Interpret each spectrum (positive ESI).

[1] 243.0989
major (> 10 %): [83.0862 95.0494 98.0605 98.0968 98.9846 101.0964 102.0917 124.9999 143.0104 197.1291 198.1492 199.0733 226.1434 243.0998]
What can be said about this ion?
Tentatively 2-butoxyethyl 2-hydroxyethyl hydrogen phosphate, CCCCOCCOP(=O)(O)OCCO (C8H19O6P, [M+H]+). Likely class: Organic phosphoric acids and derivatives. Observed at 2.9 min.
Candidates for C8H19O6P [M+H]+, with the chance of each: 2-butoxyethyl 2-hydroxyethyl hydrogen phosphate, CCCCOCCOP(=O)(O)OCCO: 0.59; something else: 0.41
Peak assignments: 83.0862 = C6H11+; 95.0494 = C6H7O+; 98.9846 = H4O4P+; 101.0964 = C6H13O+; 124.9999 = C2H6O4P+; 143.0104 = C2H8O5P+; 199.0733 = C6H16O5P+; 243.0998 = C8H20O6P+ (precursor)

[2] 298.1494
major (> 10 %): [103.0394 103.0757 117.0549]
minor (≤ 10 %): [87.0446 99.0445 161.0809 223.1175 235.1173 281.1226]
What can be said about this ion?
Tentatively COC(=O)COCCOCCOCCOCC(=O)O (C11H20O8, [M+NH4]+). Observed at 3.5 min.
Candidates for C11H20O8 [M+NH4]+, with the chance of each: COC(=O)COCCOCCOCCOCC(=O)O: 0.57; something else: 0.43
Peak assignments: 87.0446 = C4H7O2+; 103.0394 = C4H7O3+; 103.0757 = C5H11O2+; 117.0549 = C5H9O3+; 161.0809 = C7H13O4+; 223.1175 = C9H19O6+; 235.1173 = C10H19O6+

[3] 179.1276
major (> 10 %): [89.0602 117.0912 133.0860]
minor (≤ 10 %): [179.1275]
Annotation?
Tentatively 2-[2-(2-Ethoxyethoxy)ethoxy]ethanol, CCOCCOCCOCCO (C8H18O4, [M+H]+). Likely class: Organooxygen compounds. Observed at 3.0 min.
Candidates for C8H18O4 [M+H]+, with the chance of each: 2-[2-(2-Ethoxyethoxy)ethoxy]ethanol, CCOCCOCCOCCO: 0.60; 2-(2-(2-ethoxyethoxy)ethoxy)ethanol, COCCOCCOCCOC: 0.10; something else: 0.30
Peak assignments: 89.0602 = C4H9O2+; 117.0912 = C6H13O2+; 133.0860 = C6H13O3+; 179.1275 = C8H19O4+ (precursor)

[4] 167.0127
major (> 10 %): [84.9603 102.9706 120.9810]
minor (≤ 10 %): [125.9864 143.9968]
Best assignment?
Reads as inorganic or metal-containing ion. Observed at 2.7 min.

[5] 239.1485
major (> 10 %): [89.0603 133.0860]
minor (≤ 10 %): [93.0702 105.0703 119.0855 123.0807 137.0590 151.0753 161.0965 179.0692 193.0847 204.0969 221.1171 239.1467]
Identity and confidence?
Tentatively pentaethylene glycol, OCCOCCOCCOCCOCCO (C10H22O6, [M+H]+). Observed at 2.9 min.
Candidates for C10H22O6 [M+H]+, with the chance of each: pentaethylene glycol, OCCOCCOCCOCCOCCO: 0.64; something else: 0.36
Peak assignments: 89.0603 = C4H9O2+; 119.0855 = C9H11+; 123.0807 = C8H11O+; 133.0860 = C6H13O3+; 151.0753 = C9H11O2+; 239.1467 = C10H23O6+ (precursor)

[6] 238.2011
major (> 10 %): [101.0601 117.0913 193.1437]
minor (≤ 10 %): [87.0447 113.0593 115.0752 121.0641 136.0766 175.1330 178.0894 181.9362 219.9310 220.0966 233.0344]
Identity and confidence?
Best ion formula, uncertain: C11H28NO4+. Likely class: Organooxygen compounds. Observed at 3.4 min.
Candidates for C11H24O4 [M+NH4]+, with the chance of each: 1-[1-(1-ethoxypropan-2-yloxy)propan-2-yloxy]propan-2-ol, CCOCC(C)OCC(C)OCC(C)O: 0.12; 3-[3-(3-ethoxypropoxy)propoxy]propan-1-ol, CCOCCCOCCCOCCCO: 0.05; something else: 0.83
Peak assignments: 87.0447 = C4H7O2+; 101.0601 = C5H9O2+; 113.0593 = C6H9O2+; 115.0752 = C6H11O2+; 117.0913 = C6H13O2+; 175.1330 = C9H19O3+; 193.1437 = C9H21O4+

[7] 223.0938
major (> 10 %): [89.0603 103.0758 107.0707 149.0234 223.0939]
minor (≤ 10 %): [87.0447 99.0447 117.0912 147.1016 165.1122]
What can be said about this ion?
Best ion formula, uncertain: C10H16NaO4+. Observed at 3.2 min.
Peak assignments: 87.0447 = C4H7O2+; 89.0603 = C4H9O2+; 103.0758 = C5H11O2+; 107.0707 = C4H11O3+; 117.0912 = C6H13O2+; 147.1016 = C7H15O3+; 223.0939 = C10H16NaO4+ (precursor)

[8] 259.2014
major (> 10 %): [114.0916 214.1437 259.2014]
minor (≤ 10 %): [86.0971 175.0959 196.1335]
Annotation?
Likely formula C13H26N2O3 ([M+H]+, ion C13H27N2O3+). Observed at 2.7 min.
Peak assignments: 86.0971 = C5H12N+; 114.0916 = C6H12NO+; 196.1335 = C11H18NO2+; 214.1437 = C11H20NO3+; 259.2014 = C13H27N2O3+ (precursor)

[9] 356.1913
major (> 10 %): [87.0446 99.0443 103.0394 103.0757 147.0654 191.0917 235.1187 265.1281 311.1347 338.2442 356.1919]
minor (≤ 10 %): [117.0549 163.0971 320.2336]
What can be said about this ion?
Tentatively CCOC(=O)COCCOCCOCCOCCOCC(=O)O (C14H26O9, [M+NH4]+). Likely class: Carboxylic acids and derivatives. Observed at 3.1 min.
Candidates for C14H26O9 [M+NH4]+, with the chance of each: CCOC(=O)COCCOCCOCCOCCOCC(=O)O: 0.68; something else: 0.32
Peak assignments: 87.0446 = C4H7O2+; 99.0443 = C5H7O2+; 103.0394 = C4H7O3+; 103.0757 = C5H11O2+; 117.0549 = C5H9O3+; 147.0654 = C6H11O4+; 163.0971 = C7H15O4+; 191.0917 = C8H15O5+; 235.1187 = C10H19O6+; 265.1281 = C11H21O7+; 311.1347 = C12H23O9+; 356.1919 = C14H30NO9+ (precursor)

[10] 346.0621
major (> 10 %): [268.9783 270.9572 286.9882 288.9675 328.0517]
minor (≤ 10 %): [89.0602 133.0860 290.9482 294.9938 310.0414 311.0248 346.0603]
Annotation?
Neutral losses: H2O to 328.0517, C3H9N to 286.9882. Observed at 2.8 min.

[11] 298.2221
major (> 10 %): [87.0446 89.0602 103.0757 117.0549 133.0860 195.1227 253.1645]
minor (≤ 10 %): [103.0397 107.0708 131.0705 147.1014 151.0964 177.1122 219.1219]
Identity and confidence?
Best ion formula, uncertain: C13H32NO6+. Observed at 3.3 min.
Peak assignments: 87.0446 = C4H7O2+; 89.0602 = C4H9O2+; 103.0397 = C4H7O3+; 103.0757 = C5H11O2+; 107.0708 = C4H11O3+; 117.0549 = C5H9O3+; 131.0705 = C6H11O3+; 133.0860 = C6H13O3+; 147.1014 = C7H15O3+; 151.0964 = C6H15O4+; 195.1227 = C8H19O5+; 253.1645 = C11H25O6+

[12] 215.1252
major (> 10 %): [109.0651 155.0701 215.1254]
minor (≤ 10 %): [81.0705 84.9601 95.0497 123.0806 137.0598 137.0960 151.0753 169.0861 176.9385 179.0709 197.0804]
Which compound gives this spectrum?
Best ion formula, uncertain: C9H20NaO4+. Another ion of the same compound would help confirm this. Observed at 3.1 min.

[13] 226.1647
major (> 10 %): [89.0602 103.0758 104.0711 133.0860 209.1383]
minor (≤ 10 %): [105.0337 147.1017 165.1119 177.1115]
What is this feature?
Likely COCCOCCOCCOCCO (C9H20O5, [M+NH4]+). Likely class: Organooxygen compounds. Observed at 2.7 min.
Candidates for C9H20O5 [M+NH4]+, with the chance of each: COCCOCCOCCOCCO: 0.80; something else: 0.20
Peak assignments: 89.0602 = C4H9O2+; 103.0758 = C5H11O2+ (piece *CCOCCOC); 133.0860 = C6H13O3+; 147.1017 = C7H15O3+ (piece *CCOCCOCCOC); 165.1119 = C7H17O4+; 209.1383 = C9H21O5+

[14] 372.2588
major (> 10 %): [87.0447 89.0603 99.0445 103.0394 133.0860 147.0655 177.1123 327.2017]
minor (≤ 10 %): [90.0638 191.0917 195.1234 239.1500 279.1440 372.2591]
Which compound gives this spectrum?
Likely formula C16H34O8 ([M+NH4]+, ion C16H38NO8+). Observed at 3.3 min.
Candidates for C16H34O8 [M+NH4]+, with the chance of each: CCOCCOCCOCCOCCOCCOCCOCCO: 0.13; something else: 0.87
Peak assignments: 87.0447 = C4H7O2+; 89.0603 = C4H9O2+; 99.0445 = C5H7O2+; 103.0394 = C4H7O3+; 133.0860 = C6H13O3+; 147.0655 = C6H11O4+; 177.1123 = C8H17O4+; 191.0917 = C8H15O5+; 195.1234 = C8H19O5+; 239.1500 = C10H23O6+; 327.2017 = C14H31O8+; 372.2591 = C16H38NO8+ (precursor)

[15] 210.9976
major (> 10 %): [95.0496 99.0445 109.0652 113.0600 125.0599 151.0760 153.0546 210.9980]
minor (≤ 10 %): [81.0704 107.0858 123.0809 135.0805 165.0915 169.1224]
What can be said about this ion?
Not annotated. Observed at 3.3 min.

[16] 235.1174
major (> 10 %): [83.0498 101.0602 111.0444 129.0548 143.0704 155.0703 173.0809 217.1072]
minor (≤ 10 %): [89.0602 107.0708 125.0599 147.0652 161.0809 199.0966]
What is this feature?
Tentatively 6-[2-(2-hydroxyethoxy)ethoxy]-6-oxohexanoic acid, O=C(O)CCCCC(=O)OCCOCCO (C10H18O6, [M+H]+). Likely class: Hydroxy acids and derivatives. Observed at 3.4 min.
Candidates for C10H18O6 [M+H]+, with the chance of each: 6-[2-(2-hydroxyethoxy)ethoxy]-6-oxohexanoic acid, O=C(O)CCCCC(=O)OCCOCCO: 0.53; bis(2-hydroxyethyl) hexanedioate, O=C(CCCCC(=O)OCCO)OCCO: 0.18; something else: 0.29
Peak assignments: 83.0498 = C5H7O+; 89.0602 = C4H9O2+; 101.0602 = C5H9O2+; 111.0444 = C6H7O2+; 129.0548 = C6H9O3+; 143.0704 = C7H11O3+; 147.0652 = C6H11O4+; 155.0703 = C8H11O3+; 161.0809 = C7H13O4+; 173.0809 = C8H13O4+; 199.0966 = C10H15O4+; 217.1072 = C10H17O5+

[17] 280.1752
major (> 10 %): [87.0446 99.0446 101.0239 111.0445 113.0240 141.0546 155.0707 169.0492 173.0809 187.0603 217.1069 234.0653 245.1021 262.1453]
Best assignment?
Low-mass fragments fit 87.0446 C4H7O2+. Observed at 3.5 min.

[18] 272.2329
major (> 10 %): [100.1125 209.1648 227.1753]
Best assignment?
Candidate ion formulas, none certain: C14H30N3O2+ (score 0.75, explains 100%). If right, neutral C14H29N3O2, [M+H]+. If C14H30N3O2+: peaks explained: 227.1753 C12H23N2O2+, 209.1648 C12H21N2O+, 100.1125 C6H14N+. Neutral losses: C2H7N to 227.1753. Observed at 2.9 min.

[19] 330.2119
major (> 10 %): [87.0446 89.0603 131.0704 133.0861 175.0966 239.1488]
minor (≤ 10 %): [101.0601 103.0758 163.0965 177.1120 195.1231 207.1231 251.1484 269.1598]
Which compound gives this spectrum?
Likely formula C13H28O8 ([M+NH4]+, ion C13H32NO8+). Likely class: Organooxygen compounds. Observed at 3.1 min.
Candidates for C13H28O8 [M+NH4]+, with the chance of each: OCCOCCOCCOCCOCCOCC(O)CO: 0.06; COC(O)COCCOCCOCCOCCOCCO: 0.05; something else: 0.89
Peak assignments: 87.0446 = C4H7O2+; 89.0603 = C4H9O2+; 101.0601 = C5H9O2+; 103.0758 = C5H11O2+; 131.0704 = C6H11O3+; 133.0861 = C6H13O3+; 163.0965 = C7H15O4+; 175.0966 = C8H15O4+; 177.1120 = C8H17O4+; 195.1231 = C8H19O5+; 239.1488 = C10H23O6+; 269.1598 = C11H25O7+

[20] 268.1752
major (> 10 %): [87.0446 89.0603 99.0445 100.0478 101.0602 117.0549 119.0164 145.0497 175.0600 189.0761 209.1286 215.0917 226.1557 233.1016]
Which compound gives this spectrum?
Best ion formula, uncertain: C11H26NO6+. Observed at 2.7 min.
Peak assignments: 87.0446 = C4H7O2+; 89.0603 = C4H9O2+; 99.0445 = C5H7O2+; 101.0602 = C5H9O2+; 117.0549 = C5H9O3+; 145.0497 = C6H9O4+

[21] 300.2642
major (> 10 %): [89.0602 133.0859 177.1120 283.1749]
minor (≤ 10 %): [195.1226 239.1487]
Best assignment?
Low-mass fragments fit 89.0602 C4H9O2+. Often a marker: 89.0602 (polyethylene glycol unit); isomers are possible. Observed at 2.8 min.

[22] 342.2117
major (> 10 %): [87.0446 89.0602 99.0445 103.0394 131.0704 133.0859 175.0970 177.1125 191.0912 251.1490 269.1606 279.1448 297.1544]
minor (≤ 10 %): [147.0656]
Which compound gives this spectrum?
Tentatively CCOC(=O)COCCOCCOCCOCCOCCO or a related isomer (C14H28O8, [M+NH4]+). Observed at 2.9 min.
Candidates for C14H28O8 [M+NH4]+, with the chance of each: CCOC(=O)COCCOCCOCCOCCOCCO: 0.42; something else: 0.58
Peak assignments: 87.0446 = C4H7O2+; 89.0602 = C4H9O2+; 99.0445 = C5H7O2+; 103.0394 = C4H7O3+; 131.0704 = C6H11O3+; 133.0859 = C6H13O3+; 147.0656 = C6H11O4+; 175.0970 = C8H15O4+; 177.1125 = C8H17O4+; 251.1490 = C11H23O6+; 269.1606 = C11H25O7+; 279.1448 = C12H23O7+; 297.1544 = C12H25O8+

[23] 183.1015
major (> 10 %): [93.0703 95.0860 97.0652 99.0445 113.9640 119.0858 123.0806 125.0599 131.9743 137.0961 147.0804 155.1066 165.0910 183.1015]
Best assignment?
Composition C10H15O3+; not identified further. Possibly formed in the source. Observed at 3.2 min.
Peak assignments: 93.0703 = C7H9+; 95.0860 = C7H11+; 97.0652 = C6H9O+; 99.0445 = C5H7O2+; 119.0858 = C9H11+; 123.0806 = C8H11O+; 125.0599 = C7H9O2+; 137.0961 = C9H13O+; 147.0804 = C10H11O+; 155.1066 = C9H15O2+; 165.0910 = C10H13O2+; 183.1015 = C10H15O3+ (precursor)

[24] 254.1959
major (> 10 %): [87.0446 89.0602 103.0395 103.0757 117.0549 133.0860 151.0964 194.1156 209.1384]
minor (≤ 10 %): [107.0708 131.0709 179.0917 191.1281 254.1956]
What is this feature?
Best ion formula, uncertain: C11H28NO5+. This spectrum alone may not be enough to confirm it. Observed at 2.6 min.
Candidates for C11H24O5 [M+NH4]+, with the chance of each: 2-[2-[2-(2-propoxyethoxy)ethoxy]ethoxy]ethanol, CCCOCCOCCOCCOCCO: 0.46; something else: 0.54
Peak assignments: 87.0446 = C4H7O2+; 89.0602 = C4H9O2+; 103.0395 = C4H7O3+; 103.0757 = C5H11O2+; 117.0549 = C5H9O3+; 131.0709 = C6H11O3+; 133.0860 = C6H13O3+; 151.0964 = C6H15O4+; 191.1281 = C9H19O4+; 209.1384 = C9H21O5+; 254.1956 = C11H28NO5+ (precursor)

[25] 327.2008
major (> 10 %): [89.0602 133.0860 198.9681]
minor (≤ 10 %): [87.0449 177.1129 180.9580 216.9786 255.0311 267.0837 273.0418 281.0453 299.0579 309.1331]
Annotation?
Likely heptaethylene glycol, OCCOCCOCCOCCOCCOCCOCCO (C14H30O8, [M+H]+). Likely class: Organooxygen compounds. This scan alone may not settle the call. Observed at 2.9 min.
Candidates for C14H30O8 [M+H]+, with the chance of each: heptaethylene glycol, OCCOCCOCCOCCOCCOCCOCCO: 0.90; something else: 0.10
Peak assignments: 89.0602 = C4H9O2+ (piece *CCOCCO); 133.0860 = C6H13O3+ (piece *CCOCCOCCO); 177.1129 = C8H17O4+ (piece *CCOCCOCCOCCO)

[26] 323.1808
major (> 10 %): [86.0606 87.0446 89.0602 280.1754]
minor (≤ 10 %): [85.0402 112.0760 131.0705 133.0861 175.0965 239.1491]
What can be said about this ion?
Candidate ion formulas, none certain: C13H27N2O7+ (score 0.50, explains 95%). If C13H27N2O7+: assigned ions: 280.1754 C12H26NO6+, 239.1491 C10H23O6+, 175.0965 C8H15O4+, 133.0861 C6H13O3+, 112.0760 C6H10NO+, 89.0602 C4H9O2+, 87.0446 C4H7O2+, 86.0606 C4H8NO+, 85.0402 C3H5N2O+. Neutral losses: HNCO to 280.1754. Observed at 2.6 min.

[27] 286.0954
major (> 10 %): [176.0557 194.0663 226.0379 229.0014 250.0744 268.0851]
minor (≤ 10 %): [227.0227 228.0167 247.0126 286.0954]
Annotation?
Candidate ion formulas, none certain: C9H20NO7S+ (score 0.88, explains 77%). If right, neutral C9H19NO7S, [M+H]+. If C9H20NO7S+: assigned ions: 268.0851 C9H18NO6S+, 250.0744 C9H16NO5S+, 227.0227 C6H11O7S+, 226.0379 C6H12NO6S+, 194.0663 C6H12NO6+, 176.0557 C6H10NO5+. Neutral losses: H2O to 268.0851, 2 H2O to 250.0744. Observed at 3.2 min.

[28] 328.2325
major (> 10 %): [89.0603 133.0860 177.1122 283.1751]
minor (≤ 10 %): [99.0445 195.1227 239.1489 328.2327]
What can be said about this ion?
Tentatively CCOCCOCCOCCOCCOCCOCCO (C14H30O7, [M+NH4]+). Observed at 2.9 min.
Candidates for C14H30O7 [M+NH4]+, with the chance of each: CCOCCOCCOCCOCCOCCOCCO: 0.63; something else: 0.37
Peak assignments: 89.0603 = C4H9O2+; 99.0445 = C5H7O2+; 133.0860 = C6H13O3+; 177.1122 = C8H17O4+; 195.1227 = C8H19O5+; 239.1489 = C10H23O6+; 283.1751 = C12H27O7+; 328.2327 = C14H34NO7+ (precursor)

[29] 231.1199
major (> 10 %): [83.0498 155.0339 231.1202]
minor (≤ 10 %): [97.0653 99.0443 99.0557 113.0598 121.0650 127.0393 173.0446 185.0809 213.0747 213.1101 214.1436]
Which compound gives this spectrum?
Composition C9H20NaO5+; not identified further. Another ion of the same compound would help confirm this. Observed at 2.8 min.

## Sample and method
Mass spectrometer: Q Exactive
Sample metadata: run type: blank; method: C18 reverse phase, Q Exactive
Study: DOM samples from Aruba 2019
Tags: dissolved organic matter
